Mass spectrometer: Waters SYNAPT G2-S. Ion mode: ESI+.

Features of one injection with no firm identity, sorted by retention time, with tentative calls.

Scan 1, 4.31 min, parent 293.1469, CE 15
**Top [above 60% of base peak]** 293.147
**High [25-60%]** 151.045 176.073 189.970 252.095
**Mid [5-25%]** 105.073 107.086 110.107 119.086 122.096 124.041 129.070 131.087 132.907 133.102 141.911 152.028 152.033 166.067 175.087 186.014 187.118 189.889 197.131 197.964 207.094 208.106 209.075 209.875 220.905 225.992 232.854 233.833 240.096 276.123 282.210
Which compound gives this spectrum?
Composition C13H22N2NaO4+; not identified further. This ion alone may not settle the call. Some main peaks are unassigned, so the spectrum may be mixed.

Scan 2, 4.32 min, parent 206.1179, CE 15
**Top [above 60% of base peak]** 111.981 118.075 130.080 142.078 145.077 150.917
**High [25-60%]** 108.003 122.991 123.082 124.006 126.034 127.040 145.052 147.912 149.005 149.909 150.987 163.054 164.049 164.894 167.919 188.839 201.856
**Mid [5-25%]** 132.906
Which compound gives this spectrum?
Best ion formula, uncertain: C12H16NO2+. This scan alone may not settle the call. Some main peaks are unassigned, so the spectrum may be mixed.

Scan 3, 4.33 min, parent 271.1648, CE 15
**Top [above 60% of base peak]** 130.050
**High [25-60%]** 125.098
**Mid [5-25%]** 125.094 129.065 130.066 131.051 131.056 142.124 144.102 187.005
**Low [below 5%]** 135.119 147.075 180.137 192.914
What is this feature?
Best ion formula, uncertain: C13H23N2O4+. Class: Carboxylic acids and derivatives.
Assigned peaks: 129.065 = C5H9N2O2+ (loss of C8H14O2); 130.050 = C5H8NO3+ (loss of C8H15NO); 130.066 = C9H8N+ (loss of C4H15NO4); 142.124 = C8H16NO+ (loss of C5H7NO3); 144.102 = C7H14NO2+ (loss of C6H9NO2)

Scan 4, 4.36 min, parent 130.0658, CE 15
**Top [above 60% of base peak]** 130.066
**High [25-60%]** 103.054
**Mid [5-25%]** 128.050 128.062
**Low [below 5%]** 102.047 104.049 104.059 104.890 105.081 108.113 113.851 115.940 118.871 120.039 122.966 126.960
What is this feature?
Composition C9H8N+; not identified further. This scan alone may not settle the call.
Assigned peaks: 103.054 = C8H7+ (loss of HCN); 104.049 = C7H6N+ (loss of C2H2); 130.066 = C9H8N+ (precursor)

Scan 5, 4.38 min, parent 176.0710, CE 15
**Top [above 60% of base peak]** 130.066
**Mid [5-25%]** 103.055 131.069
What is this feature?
[M+H]+ of C10H9NO2; best candidate, uncertain: Indole-3-acetic acid, O=C(O)Cc1c[nH]c2ccccc12.
Possible structures for C10H9NO2 [M+H]+ (probability): 0.56 Indole-3-acetic acid, O=C(O)Cc1c[nH]c2ccccc12; 0.44 not listed
Assigned peaks: 103.055 = C8H7+ (loss of C2H3NO2); 130.066 = C9H8N+ (loss of CH2O2)

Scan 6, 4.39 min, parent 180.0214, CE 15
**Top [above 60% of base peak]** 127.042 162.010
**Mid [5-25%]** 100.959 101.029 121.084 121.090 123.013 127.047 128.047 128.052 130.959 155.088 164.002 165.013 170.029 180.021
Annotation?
Best ion formula, uncertain: C9H7ClNO+.
Possible structures for C9H6ClNO [M+H]+ (probability): 0.43 5-chloro-8-hydroxyquinoline, Oc1ccc(Cl)c2cccnc12; 0.57 not listed
Assigned peaks: 162.010 = C9H5ClN+ (loss of H2O); 180.021 = C9H7ClNO+ (precursor)

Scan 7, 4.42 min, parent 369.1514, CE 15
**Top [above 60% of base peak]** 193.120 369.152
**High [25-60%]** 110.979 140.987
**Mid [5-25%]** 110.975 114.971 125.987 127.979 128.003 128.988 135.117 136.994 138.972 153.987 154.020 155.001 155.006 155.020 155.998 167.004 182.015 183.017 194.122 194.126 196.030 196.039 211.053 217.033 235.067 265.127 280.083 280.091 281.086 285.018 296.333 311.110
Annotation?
Best ion formula, uncertain: C16H26NaO8+. This scan alone may not settle the call.

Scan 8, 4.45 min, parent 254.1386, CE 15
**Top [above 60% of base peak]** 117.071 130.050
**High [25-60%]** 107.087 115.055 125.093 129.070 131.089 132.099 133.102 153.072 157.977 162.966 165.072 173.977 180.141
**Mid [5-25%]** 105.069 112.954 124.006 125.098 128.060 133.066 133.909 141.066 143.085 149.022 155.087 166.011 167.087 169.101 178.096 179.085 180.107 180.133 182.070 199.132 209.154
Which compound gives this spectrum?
Best ion formula, uncertain: C13H20NO4+. Some main peaks are unassigned, so the spectrum may be mixed.

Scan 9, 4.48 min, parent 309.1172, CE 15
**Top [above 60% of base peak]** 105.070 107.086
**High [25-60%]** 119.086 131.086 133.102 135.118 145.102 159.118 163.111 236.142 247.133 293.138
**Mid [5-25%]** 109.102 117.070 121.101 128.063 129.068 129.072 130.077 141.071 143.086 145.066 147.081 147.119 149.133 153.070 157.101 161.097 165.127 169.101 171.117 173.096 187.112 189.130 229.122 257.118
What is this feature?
Low-mass fragments fit 159.118 C12H15+, 157.101 C12H13+, 149.133 C11H17+, 145.102 C11H13+, 143.086 C11H11+, 141.071 C11H9+, 135.118 C10H15+, 133.102 C10H13+, 131.086 C10H11+, 121.101 C9H13+, 119.086 C9H11+, 117.070 C9H9+, 109.102 C8H13+, 107.086 C8H11+, 105.070 C8H9+. No confident formula. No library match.

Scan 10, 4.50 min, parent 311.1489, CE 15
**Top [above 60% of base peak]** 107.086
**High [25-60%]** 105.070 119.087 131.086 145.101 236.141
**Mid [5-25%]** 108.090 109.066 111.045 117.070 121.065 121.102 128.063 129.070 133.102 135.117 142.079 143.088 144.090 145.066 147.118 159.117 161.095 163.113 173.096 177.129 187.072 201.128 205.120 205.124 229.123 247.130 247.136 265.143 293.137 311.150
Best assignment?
Ion C16H23O6+, likely [M+H]+ of C16H22O6; structure open.
Assigned peaks: 105.070 = C8H9+; 107.086 = C8H11+; 109.066 = C7H9O+; 111.045 = C6H7O2+; 117.070 = C9H9+ (loss of C7H14O6); 119.087 = C9H11+ (loss of C7H12O6); 121.065 = C8H9O+ (loss of C8H14O5); 121.102 = C9H13+ (loss of C7H10O6); 129.070 = C10H9+ (loss of C6H14O6); 131.086 = C10H11+ (loss of C6H12O6); 133.102 = C10H13+ (loss of C6H10O6); 135.117 = C10H15+ (loss of C6H8O6); 145.066 = C10H9O+ (loss of C6H14O5); 145.101 = C11H13+ (loss of C5H10O6); 147.118 = C11H15+ (loss of C5H8O6); 159.117 = C12H15+ (loss of C4H8O6); 161.095 = C11H13O+ (loss of C5H10O5); 163.113 = C11H15O+ (loss of C5H8O5); 173.096 = C12H13O+ (loss of C4H10O5); 177.129 = C12H17O+ (loss of C4H6O5); 201.128 = C14H17O+ (loss of C2H6O5); 205.124 = C13H17O2+ (loss of C3H6O4); 229.123 = C15H17O2+ (loss of CH6O4); 265.143 = C15H21O4+ (loss of CH2O2); 293.137 = C16H21O5+ (loss of H2O); 311.150 = C16H23O6+ (precursor)

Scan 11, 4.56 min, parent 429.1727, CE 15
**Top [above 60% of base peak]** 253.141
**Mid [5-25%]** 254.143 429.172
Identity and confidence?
Ion C18H30NaO10+, likely [M+Na]+ of C18H30O10; structure open. This scan alone may not settle the call.
Assigned peaks: 253.141 = C12H22NaO4+ (loss of C6H8O6); 429.172 = C18H30NaO10+ (precursor)

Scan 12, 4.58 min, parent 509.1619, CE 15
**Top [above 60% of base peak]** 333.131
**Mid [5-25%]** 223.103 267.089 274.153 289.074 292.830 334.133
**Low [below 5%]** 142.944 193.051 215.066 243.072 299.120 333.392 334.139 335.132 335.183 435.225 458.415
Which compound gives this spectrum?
Best ion formula, uncertain: C22H30NaO12+. This scan alone may not settle the call.
Assigned peaks: 267.089 = C13H15O6+; 289.074 = C8H17O11+; 333.131 = C16H22NaO6+ (loss of C6H8O6)

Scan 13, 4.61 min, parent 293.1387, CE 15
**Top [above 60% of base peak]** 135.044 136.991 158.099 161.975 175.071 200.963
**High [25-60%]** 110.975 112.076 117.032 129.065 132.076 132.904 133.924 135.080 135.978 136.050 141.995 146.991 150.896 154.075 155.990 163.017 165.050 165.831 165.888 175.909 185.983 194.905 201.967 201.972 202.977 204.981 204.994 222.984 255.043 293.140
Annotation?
Best ion formula, uncertain: C16H21O5+. This ion alone may not settle the call. Some main peaks are unassigned, so the spectrum may be mixed.

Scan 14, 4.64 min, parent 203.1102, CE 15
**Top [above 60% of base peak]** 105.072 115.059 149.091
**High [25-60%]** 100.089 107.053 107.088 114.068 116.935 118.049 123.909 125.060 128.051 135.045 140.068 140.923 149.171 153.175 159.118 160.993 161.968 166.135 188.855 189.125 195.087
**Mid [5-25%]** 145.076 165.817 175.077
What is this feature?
Low-mass fragments fit 149.091 C5H13N2O3+. No confident formula. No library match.

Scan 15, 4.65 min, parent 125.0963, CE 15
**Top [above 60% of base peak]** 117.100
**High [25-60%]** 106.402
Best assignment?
Best ion formula, uncertain: C8H13O+. This ion alone may not settle the call. Some main peaks are unassigned, so the spectrum may be mixed.

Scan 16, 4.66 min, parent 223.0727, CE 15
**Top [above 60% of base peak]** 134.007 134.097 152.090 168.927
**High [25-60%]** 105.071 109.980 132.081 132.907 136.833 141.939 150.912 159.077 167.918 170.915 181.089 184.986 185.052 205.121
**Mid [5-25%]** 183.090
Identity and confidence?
No confident formula. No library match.
